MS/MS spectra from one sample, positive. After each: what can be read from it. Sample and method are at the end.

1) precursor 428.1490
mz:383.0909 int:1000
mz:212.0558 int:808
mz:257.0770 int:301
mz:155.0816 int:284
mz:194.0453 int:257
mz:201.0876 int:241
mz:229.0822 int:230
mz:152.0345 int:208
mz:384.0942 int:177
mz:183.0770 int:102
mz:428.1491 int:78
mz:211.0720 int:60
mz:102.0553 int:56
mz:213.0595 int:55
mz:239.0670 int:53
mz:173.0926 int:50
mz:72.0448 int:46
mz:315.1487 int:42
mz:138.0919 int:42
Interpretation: Precursor loses C2H7N to 383.0909. Low-mass fragments fit 102.0553 C4H8NO2+. Formula candidates: C18H26N3O7S+ (score 0.37, explains 90%). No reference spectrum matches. Retention time: 1.8 min.

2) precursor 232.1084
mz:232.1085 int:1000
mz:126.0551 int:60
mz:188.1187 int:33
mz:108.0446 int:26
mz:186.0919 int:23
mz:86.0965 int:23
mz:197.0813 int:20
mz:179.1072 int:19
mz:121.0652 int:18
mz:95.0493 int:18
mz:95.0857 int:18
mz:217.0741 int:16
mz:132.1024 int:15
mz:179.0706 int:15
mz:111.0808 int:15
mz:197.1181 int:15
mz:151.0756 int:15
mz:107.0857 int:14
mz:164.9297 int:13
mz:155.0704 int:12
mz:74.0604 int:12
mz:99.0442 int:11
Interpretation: Precursor loses CO2 to 188.1187. Low-mass fragments fit 132.1024 C6H14NO2+, 126.0551 C6H8NO2+, 121.0652 C8H9O+, 111.0808 C7H11O+, 108.0446 C6H6NO+, 107.0857 C8H11+, 99.0442 C5H7O2+, 95.0857 C7H11+, 95.0493 C6H7O+, 86.0965 C5H12N+, 74.0604 C3H8NO+. Possible markers: 86.0965 (leucine or isoleucine immonium). Formula candidates: C12H14N3O2+ (score 0.27, explains 68%). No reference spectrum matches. Retention time: 1.5 min.

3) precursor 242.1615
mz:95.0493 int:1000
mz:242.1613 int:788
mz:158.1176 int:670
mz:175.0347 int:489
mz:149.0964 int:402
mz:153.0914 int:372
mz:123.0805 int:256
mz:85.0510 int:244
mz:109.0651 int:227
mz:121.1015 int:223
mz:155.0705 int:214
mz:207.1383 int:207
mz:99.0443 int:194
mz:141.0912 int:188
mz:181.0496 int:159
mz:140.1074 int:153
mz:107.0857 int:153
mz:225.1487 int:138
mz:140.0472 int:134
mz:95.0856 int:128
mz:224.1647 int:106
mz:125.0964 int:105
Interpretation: Low-mass fragments fit 121.1015 C9H13+, 107.0857 C8H11+, 95.0856 C7H11+. Formula: undetermined. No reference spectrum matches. Retention time: 1.5 min.

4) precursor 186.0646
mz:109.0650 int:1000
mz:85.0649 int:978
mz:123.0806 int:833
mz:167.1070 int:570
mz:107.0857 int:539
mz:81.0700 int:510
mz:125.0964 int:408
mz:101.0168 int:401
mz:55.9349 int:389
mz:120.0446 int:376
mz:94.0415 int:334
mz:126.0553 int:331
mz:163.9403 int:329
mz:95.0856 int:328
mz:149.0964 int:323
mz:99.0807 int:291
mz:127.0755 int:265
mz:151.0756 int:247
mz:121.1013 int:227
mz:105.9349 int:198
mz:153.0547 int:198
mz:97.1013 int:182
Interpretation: Low-mass fragments fit 126.0553 C6H8NO2+, 123.0806 C8H11O+, 109.0650 C7H9O+, 107.0857 C8H11+, 81.0700 C6H9+. Formula: undetermined. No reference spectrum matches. Retention time: 1.6 min.

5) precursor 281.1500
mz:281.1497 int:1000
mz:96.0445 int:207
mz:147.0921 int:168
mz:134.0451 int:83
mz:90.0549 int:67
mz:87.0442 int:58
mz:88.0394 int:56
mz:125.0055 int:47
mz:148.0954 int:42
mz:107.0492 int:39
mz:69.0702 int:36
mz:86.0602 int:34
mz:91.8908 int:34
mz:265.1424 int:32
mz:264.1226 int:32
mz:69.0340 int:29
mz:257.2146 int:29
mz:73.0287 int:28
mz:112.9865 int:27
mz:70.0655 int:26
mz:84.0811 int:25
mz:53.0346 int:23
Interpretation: Best ion formula, uncertain: C14H21N2O4+. A better scan would help confirm this. Retention time: 1.6 min.
Peak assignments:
  281.1497 C14H21N2O4+ precursor
  264.1226 C14H18NO4+ loss of NH3
  147.0921 C9H11N2+
  134.0451 C4H8NO4+
  112.9865 C4HO4+
  107.0492 C7H7O+
  96.0445 C5H6NO+
  90.0549 C3H8NO2+
  88.0394 C3H6NO2+
  87.0442 C4H7O2+
  86.0602 C4H8NO+
  84.0811 C5H10N+
  73.0287 C3H5O2+
  70.0655 C4H8N+
  69.0702 C5H9+
  69.0340 C4H5O+

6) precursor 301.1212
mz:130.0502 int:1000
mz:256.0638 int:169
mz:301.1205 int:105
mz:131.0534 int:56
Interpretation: Precursor loses C2H7N to 256.0638. Low-mass fragments fit 130.0502 C5H8NO3+. Formula candidates: C13H21N2O4S+ (score 0.19, explains 84%). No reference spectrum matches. Retention time: 1.8 min.

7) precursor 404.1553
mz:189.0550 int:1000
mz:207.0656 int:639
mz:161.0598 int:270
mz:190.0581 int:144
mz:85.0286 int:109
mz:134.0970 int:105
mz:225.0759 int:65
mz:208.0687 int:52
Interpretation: Ion C17H26NO10+, likely [M+NH4]+ of C17H22O10; structure open. Retention time: 1.7 min.
Peak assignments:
  225.0759 C11H13O5+
  207.0656 C11H11O4+
  189.0550 C11H9O3+
  161.0598 C10H9O2+
  85.0286 C4H5O2+

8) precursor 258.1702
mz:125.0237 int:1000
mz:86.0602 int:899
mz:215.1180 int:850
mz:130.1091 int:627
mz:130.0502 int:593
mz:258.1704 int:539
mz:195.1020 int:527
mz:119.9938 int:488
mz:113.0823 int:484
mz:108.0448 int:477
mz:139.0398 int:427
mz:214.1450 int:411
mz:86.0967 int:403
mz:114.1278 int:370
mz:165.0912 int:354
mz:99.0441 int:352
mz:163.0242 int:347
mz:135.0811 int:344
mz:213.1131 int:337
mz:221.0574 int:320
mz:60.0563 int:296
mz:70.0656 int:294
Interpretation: Best ion formula, uncertain: C13H24NO4+. Retention time: 1.5 min.
Peak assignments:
  258.1704 C13H24NO4+ precursor
  214.1450 C11H20NO3+ loss of C2H4O
  213.1131 C11H17O4+ loss of C2H7N
  195.1020 C11H15O3+ loss of C2H9NO
  165.0912 C10H13O2+ loss of C3H11NO2
  139.0398 C7H7O3+
  135.0811 C9H11O+
  130.0502 C5H8NO3+
  125.0237 C6H5O3+
  114.1278 C7H16N+
  108.0448 C6H6NO+
  99.0441 C5H7O2+
  86.0967 C5H12N+
  86.0602 C4H8NO+
  70.0656 C4H8N+

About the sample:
Sample origin: Homo sapiens
MS platform: Q Exactive
Study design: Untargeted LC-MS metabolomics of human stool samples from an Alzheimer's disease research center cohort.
Material: stool
Dataset: U19 Stanford ADRC Samples
Keywords: metabolomics, stool samples
Repository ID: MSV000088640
